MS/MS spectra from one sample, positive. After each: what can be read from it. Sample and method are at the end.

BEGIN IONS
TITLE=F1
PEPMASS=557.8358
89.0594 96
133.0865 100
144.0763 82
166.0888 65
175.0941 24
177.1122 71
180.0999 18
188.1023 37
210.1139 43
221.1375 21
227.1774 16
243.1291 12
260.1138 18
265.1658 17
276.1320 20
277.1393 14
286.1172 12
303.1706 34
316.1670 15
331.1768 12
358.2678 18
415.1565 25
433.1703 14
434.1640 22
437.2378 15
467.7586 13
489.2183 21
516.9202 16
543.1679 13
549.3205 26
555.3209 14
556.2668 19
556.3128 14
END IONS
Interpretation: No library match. No formula scored well. By mass alone: 144.0763 C5H10N3O2+, 89.0594 C4H9O2+. Retention 4.0 min.

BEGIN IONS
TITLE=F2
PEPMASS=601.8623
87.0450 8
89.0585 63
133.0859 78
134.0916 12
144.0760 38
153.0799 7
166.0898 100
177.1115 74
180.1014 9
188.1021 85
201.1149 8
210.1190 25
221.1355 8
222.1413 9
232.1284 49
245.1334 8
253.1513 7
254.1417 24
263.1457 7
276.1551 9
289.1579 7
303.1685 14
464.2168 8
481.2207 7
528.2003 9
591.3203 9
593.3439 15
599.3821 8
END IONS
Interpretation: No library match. No formula scored well. By mass alone: 144.0760 C5H10N3O2+, 133.0859 C6H13O3+. Retention 4.1 min.

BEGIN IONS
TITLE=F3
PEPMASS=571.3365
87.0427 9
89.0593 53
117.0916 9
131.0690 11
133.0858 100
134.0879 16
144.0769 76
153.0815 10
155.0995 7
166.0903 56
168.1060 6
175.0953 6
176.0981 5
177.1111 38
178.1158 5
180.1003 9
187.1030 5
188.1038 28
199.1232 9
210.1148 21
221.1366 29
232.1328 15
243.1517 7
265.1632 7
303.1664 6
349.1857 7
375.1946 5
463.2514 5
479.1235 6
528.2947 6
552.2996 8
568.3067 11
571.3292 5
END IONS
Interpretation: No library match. No formula scored well. By mass alone: 133.0858 C6H13O3+, 89.0593 C4H9O2+. Retention 4.1 min.

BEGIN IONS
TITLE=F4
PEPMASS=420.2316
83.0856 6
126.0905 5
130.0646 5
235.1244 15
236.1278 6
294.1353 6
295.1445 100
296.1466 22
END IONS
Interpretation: Best ion formula, uncertain: C25H30N3O3+. Retention 4.1 min.
Fragment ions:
  m/z 295.1445 C18H19N2O2+
  m/z 130.0646 C9H8N+
  m/z 126.0905 C7H12NO+
  m/z 83.0856 C6H11+

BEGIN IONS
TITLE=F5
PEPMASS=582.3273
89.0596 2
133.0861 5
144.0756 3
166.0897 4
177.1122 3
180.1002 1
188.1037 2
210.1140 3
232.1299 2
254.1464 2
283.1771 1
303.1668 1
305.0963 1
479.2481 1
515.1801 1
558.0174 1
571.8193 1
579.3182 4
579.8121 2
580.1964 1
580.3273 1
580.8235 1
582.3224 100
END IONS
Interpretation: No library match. No formula scored well. By mass alone: 144.0756 C5H10N3O2+, 133.0861 C6H13O3+, 89.0596 C4H9O2+. Retention 4.1 min.

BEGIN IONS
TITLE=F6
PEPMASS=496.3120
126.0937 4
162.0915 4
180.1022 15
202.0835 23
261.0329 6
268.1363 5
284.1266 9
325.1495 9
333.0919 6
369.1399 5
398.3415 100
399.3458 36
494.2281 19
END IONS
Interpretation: Best ion formula, uncertain: C27H46NO5S+. Retention 4.1 min.
Fragment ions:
  m/z 398.3415 C27H44NO+ (loss of H2O4S)
  m/z 268.1363 C14H22NO2S+
  m/z 180.1022 C10H14NO2+
  m/z 162.0915 C10H12NO+
Candidates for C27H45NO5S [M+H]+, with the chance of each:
  CC(C)CCCC(C)C1CCC2C3CC(=NO)C4=CC(OS(=O)(=O)O)CCC4(C)C3CCC12C 0.40
  something else 0.60

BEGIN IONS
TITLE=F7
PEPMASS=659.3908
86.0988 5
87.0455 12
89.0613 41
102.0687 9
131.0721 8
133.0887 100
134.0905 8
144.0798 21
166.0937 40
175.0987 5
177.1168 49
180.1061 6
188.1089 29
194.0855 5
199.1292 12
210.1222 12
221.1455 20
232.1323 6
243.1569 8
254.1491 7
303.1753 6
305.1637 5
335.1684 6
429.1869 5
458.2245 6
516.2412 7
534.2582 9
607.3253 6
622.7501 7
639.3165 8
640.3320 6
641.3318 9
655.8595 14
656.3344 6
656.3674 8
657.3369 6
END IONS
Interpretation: Best ion formula, uncertain: C32H51N8O7+. The call may need more than this one scan. Retention 4.2 min.
Fragment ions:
  m/z 429.1869 C20H25N6O5+
  m/z 305.1637 C20H21N2O+
  m/z 303.1753 C11H23N6O4+
  m/z 254.1491 C12H20N3O3+
  m/z 243.1569 C9H19N6O2+
  m/z 232.1323 C14H18NO2+
  m/z 210.1222 C8H14N6O+•
  m/z 199.1292 C7H15N6O+
  m/z 144.0798 C10H10N+
Candidates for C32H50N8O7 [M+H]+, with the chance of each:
  CC(C)CC(NC(=O)C(Cc1cnc[nH]1)NC(=O)C(N)C(C)C)C(=O)N1CCCC1C(=O)N1CCCC1C(=O)N1CCCC1C(=O)O 0.18
  CCC(C)C(NC(=O)C(Cc1cnc[nH]1)NC(=O)C(N)C(C)C)C(=O)N1CCCC1C(=O)N1CCCC1C(=O)N1CCCC1C(=O)O (in silico) 0.03
  something else 0.79

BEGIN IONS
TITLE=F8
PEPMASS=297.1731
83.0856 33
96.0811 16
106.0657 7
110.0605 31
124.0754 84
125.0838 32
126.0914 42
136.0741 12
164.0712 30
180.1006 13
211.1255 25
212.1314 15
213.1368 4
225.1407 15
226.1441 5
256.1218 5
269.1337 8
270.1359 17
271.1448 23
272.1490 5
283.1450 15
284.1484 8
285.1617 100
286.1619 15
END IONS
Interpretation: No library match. No formula scored well. By mass alone: 126.0914 C7H12NO+, 124.0754 C7H10NO+, 110.0605 C6H8NO+, 106.0657 C7H8N+, 96.0811 C6H10N+, 83.0856 C6H11+. Retention 4.1 min.

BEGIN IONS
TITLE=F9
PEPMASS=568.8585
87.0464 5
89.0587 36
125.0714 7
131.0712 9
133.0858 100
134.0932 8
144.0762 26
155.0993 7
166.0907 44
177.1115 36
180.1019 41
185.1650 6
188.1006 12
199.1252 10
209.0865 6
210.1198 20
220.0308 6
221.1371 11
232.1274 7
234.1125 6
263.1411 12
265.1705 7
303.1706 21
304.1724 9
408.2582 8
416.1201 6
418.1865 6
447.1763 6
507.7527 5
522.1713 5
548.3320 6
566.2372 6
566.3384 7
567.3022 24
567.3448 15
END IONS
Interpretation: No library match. No formula scored well. By mass alone: 144.0762 C5H10N3O2+, 133.0858 C6H13O3+, 125.0714 C6H9N2O+, 89.0587 C4H9O2+. Retention 4.1 min.

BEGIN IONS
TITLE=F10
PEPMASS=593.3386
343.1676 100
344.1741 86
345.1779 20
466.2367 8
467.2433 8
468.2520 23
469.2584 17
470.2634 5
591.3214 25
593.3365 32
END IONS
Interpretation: Ion C33H45N4O6+, likely [M+H]+ of C33H44N4O6; structure open. Likely class: Tetrapyrroles and derivatives. Retention 4.1 min.
Fragment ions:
  m/z 593.3365 C33H45N4O6+ (precursor)
  m/z 469.2584 C28H37O6+
  m/z 468.2520 C31H34NO3+
  m/z 467.2433 C28H35O6+
  m/z 466.2367 C31H32NO3+
  m/z 344.1741 C22H22N3O+
  m/z 343.1676 C24H23O2+
Candidates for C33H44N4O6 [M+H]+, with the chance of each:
  CCC1=C(C)C(=O)NC1CC1=NC(=Cc2[nH]c(CC3NC(=O)C(CC)C3C)c(C)c2CCC(=O)O)C(CCC(=O)O)=C1C (in silico) 0.12
  CCC=C(C)C(Cc1[nH]c(C=C2N=C(CC3NC(=O)C(C)=C3CC)C(C)=C2CCC(=O)O)c(CCC(=O)O)c1C)NC=O 0.04
  something else 0.84

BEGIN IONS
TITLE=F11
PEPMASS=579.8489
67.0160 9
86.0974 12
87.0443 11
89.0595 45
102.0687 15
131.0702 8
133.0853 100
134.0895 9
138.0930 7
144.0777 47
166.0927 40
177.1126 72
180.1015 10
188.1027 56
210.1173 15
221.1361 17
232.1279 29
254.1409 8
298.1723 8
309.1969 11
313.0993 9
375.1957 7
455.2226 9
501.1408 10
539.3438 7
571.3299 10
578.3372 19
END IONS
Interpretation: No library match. No formula scored well. By mass alone: 131.0702 C6H11O3+, 89.0595 C4H9O2+, 87.0443 C4H7O2+. Retention 4.1 min.

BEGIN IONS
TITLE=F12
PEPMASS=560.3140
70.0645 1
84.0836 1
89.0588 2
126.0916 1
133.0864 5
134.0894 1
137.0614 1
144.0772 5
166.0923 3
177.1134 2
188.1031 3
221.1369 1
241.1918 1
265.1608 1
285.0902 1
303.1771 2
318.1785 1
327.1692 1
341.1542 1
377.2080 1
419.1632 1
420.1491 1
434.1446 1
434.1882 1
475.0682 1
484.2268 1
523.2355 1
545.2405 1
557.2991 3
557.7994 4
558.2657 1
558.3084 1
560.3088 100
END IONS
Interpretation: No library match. No formula scored well. By mass alone: 133.0864 C6H13O3+, 126.0916 C7H12NO+, 89.0588 C4H9O2+, 70.0645 C4H8N+. Retention 4.0 min.

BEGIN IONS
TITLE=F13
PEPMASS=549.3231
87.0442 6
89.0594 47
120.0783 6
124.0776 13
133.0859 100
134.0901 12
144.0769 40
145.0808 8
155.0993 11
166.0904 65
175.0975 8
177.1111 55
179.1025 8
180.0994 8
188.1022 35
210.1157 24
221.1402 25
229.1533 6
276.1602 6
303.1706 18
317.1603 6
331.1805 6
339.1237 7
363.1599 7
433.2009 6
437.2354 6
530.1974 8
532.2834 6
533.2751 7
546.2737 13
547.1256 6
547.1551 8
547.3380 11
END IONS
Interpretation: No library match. No formula scored well. By mass alone: 133.0859 C6H13O3+, 89.0594 C4H9O2+, 87.0442 C4H7O2+. Retention 4.0 min.

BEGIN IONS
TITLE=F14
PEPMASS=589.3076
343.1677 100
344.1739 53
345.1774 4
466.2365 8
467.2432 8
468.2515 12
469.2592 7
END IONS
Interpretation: [M+H]+ of C33H40N4O6; best candidate, uncertain: C=CC1=C(C)C(CC2=NC(=Cc3[nH]c(CC4NC(=O)C(C)=C4CC)c(C)c3CCC(=O)O)C(CCC(=O)O)=C2C)NC1=O. Likely class: Tetrapyrroles and derivatives. Retention 4.1 min.
Fragment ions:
  m/z 468.2515 C31H34NO3+
  m/z 466.2365 C31H32NO3+
  m/z 344.1739 C22H22N3O+
  m/z 343.1677 C24H23O2+
Candidates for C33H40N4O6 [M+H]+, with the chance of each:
  C=CC1=C(C)C(CC2=NC(=Cc3[nH]c(CC4NC(=O)C(C)=C4CC)c(C)c3CCC(=O)O)C(CCC(=O)O)=C2C)NC1=O 0.55
  something else 0.45

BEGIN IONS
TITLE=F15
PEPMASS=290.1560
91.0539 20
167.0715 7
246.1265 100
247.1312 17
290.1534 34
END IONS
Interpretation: Best ion formula, uncertain: C20H20NO+. Retention 4.0 min.
Fragment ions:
  m/z 290.1534 C20H20NO+ (precursor)
  m/z 246.1265 C18H16N+ (loss of C2H4O)
  m/z 91.0539 C7H7+

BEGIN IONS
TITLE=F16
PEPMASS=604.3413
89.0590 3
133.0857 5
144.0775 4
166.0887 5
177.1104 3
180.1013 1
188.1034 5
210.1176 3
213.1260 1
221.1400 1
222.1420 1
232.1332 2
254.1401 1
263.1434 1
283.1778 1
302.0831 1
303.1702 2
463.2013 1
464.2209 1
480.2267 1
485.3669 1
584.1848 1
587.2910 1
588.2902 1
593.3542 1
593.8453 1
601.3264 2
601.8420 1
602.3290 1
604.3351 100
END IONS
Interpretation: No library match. No formula scored well. By mass alone: 133.0857 C6H13O3+, 89.0590 C4H9O2+. Retention 4.1 min.

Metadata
Organism or sample type: Homo sapiens
Acquired on: maXis
Preparation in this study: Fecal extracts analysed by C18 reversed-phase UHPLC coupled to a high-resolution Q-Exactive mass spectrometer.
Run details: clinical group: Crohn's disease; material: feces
Study: IBD Severity Part 2 Human Samples
Accession: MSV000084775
